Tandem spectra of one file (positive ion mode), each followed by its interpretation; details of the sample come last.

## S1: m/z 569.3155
569.318  204 (C24H50NaO13+ (precursor))
392.222  106
342.214  73
294.163  231
293.159  999 (C13H25O7+)
248.140  84
245.129  73
244.165  170
244.131  122
243.135  74
241.116  64
235.119  92 (C10H19O6+)
233.142  105
230.113  99
229.155  217
229.122  94 (C15H17O2+)
227.112  95 (C8H19O7+)
217.080  94
213.082  81
212.100  75
211.146  125
209.102  68 (C8H17O6+)
207.132  100
205.094  89
201.123  95
200.119  71
199.112  79 (C14H15O+)
197.130  82
183.148  110
180.079  206 (C10H12O3+•)
173.131  78
167.078  69
134.071  290
130.056  65
110.071  78
86.094  62
Tentative composition C24H50NaO13+. Another ion of the same compound would help confirm this. Eluted at 198 s.

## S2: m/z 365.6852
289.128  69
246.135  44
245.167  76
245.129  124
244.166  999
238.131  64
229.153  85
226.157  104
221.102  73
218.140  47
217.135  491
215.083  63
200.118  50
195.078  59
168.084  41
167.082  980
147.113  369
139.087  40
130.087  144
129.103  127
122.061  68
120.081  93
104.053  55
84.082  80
By mass alone: 147.113 C6H15N2O2+, 130.087 C6H12NO2+, 129.103 C6H13N2O+, 120.081 C8H10N+. Eluted at 207 s.

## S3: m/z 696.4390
696.433  102 (C30H66NO16+ (precursor))
680.423  83
679.413  143 (C30H63O16+ (NH3 lost))
368.219  114 (C20H32O6+•)
255.134  122
244.128  45
230.112  317
229.157  67
221.137  191 (C10H21O5+)
178.115  47
177.112  658 (C8H17O4+)
175.096  78 (C8H15O4+)
134.089  102
133.086  999 (C6H13O3+)
131.071  58
89.059  214 (C4H9O2+)
87.044  44 (C4H7O2+)
Likely HO-PEG15-OH, OCCOCCOCCOCCOCCOCCOCCOCCOCCOCCOCCOCCOCCOCCOCCO (C30H62O16, [M+NH4]+). Likely class: Organooxygen compounds. Eluted at 207 s.
Possible structures for C30H62O16 [M+NH4]+ (probability): HO-PEG15-OH, OCCOCCOCCOCCOCCOCCOCCOCCOCCOCCOCCOCCOCCOCCOCCO: 71%; other: 29%

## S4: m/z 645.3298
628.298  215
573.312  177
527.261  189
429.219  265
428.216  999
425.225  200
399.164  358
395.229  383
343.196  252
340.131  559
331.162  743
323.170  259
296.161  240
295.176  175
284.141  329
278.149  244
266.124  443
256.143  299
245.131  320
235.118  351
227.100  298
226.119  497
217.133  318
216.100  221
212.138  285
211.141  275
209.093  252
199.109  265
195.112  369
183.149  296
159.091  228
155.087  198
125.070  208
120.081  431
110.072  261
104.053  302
By mass alone: 159.091 C10H11N2+, 120.081 C8H10N+, 110.072 C5H8N3+. Often a marker: 159.091 (tryptophan immonium), 120.081 (phenylalanine immonium), 110.072 (histidine immonium); isomers are possible. Eluted at 202 s.

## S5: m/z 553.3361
327.211  149
326.207  999 (C16H28N3O4+)
230.158  110
229.155  951 (C11H21N2O3+)
228.134  70 (C10H18N3O3+)
200.139  320 (C9H18N3O2+)
195.114  51 (C10H15N2O2+)
Tentatively CCC(C)C(NC(=O)C(N)CC(N)=O)C(=O)N1CCCC1C(=O)N1CCCC1C(=O)NC(CC(C)C)C(=O)O or a related isomer (C26H44N6O7, [M+H]+). Likely class: Polypeptides. Eluted at 203 s.
Possible structures for C26H44N6O7 [M+H]+ (probability): CCC(C)C(NC(=O)C(N)CC(N)=O)C(=O)N1CCCC1C(=O)N1CCCC1C(=O)NC(CC(C)C)C(=O)O: 30%; CCC(C)C(NC(=O)C1CCCN1C(=O)C1CCCN1C(=O)C(NC(=O)C(N)CC(N)=O)C(C)CC)C(=O)O (in silico): 10%; other: 60%

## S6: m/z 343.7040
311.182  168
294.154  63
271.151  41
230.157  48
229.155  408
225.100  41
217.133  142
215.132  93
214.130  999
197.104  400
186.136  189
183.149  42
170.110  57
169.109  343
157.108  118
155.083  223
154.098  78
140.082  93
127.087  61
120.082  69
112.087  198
By mass alone: 112.087 C5H10N3+. Eluted at 205 s.

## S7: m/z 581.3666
516.208  104
397.206  104
314.147  154
310.210  109
288.114  93
284.119  202 (C19H14N3+)
272.160  225 (C12H22N3O4+)
244.167  107
244.123  154
235.106  141 (C10H13N5O2+•)
231.116  197
230.114  999 (C9H16N3O4+)
229.155  417 (C11H21N2O3+)
227.100  115 (C5H15N4O6+)
217.083  409 (C9H9N6O+)
215.140  476
213.085  248
211.142  113
201.125  142
197.130  522
197.092  150 (C9H13N2O3+)
186.123  332 (C8H16N3O2+)
185.093  425
169.135  462
169.096  121 (C6H11N5O+•)
167.080  189 (C6H9N5O+•)
157.096  127
155.081  229 (C7H11N2O2+)
146.028  102
141.100  125
130.051  113
129.102  107 (C6H13N2O+)
120.082  140 (C8H10N+)
110.068  115
106.048  119
84.042  93
C28H49N6O7+; most likely C28H48N6O7 as [M+H]+. No structure assigned. A better scan would help confirm this. Eluted at 202 s.
Possible structures for C28H48N6O7 [M+H]+ (probability): CC(C)CC(NC(=O)C(NC(=O)C1CCCN1)C(C)C)C(=O)NCC(=O)N1CCCC1C(=O)NC(C(=O)O)C(C)C: 30%; other: 70%

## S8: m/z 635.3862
427.251  57
327.210  51 (C25H27+)
315.173  91
314.170  399
296.158  84
266.125  53
261.121  45
244.130  77
235.119  48
230.111  69
229.155  66
221.135  113
219.129  48
217.119  169
195.111  69
183.147  87
178.115  45
177.112  434 (C8H17O4+)
175.096  59 (C8H15O4+)
147.074  58
135.091  41
134.089  134
133.085  999 (C6H13O3+)
131.069  62 (C6H11O3+)
113.058  50
89.060  600 (C4H9O2+)
87.044  103 (C4H7O2+)
Likely HO-PEG14-OH, OCCOCCOCCOCCOCCOCCOCCOCCOCCOCCOCCOCCOCCOCCO (C28H58O15, [M+H]+). Likely class: Organooxygen compounds. Eluted at 202 s.
Possible structures for C28H58O15 [M+H]+ (probability): HO-PEG14-OH, OCCOCCOCCOCCOCCOCCOCCOCCOCCOCCOCCOCCOCCOCCO: 83%; other: 17%

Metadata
Instrument: maXis
Run details: time: 3 h; treatment: Cholic acid; setting: bioreactor
Study: Bile Acid Bioreactor Samples
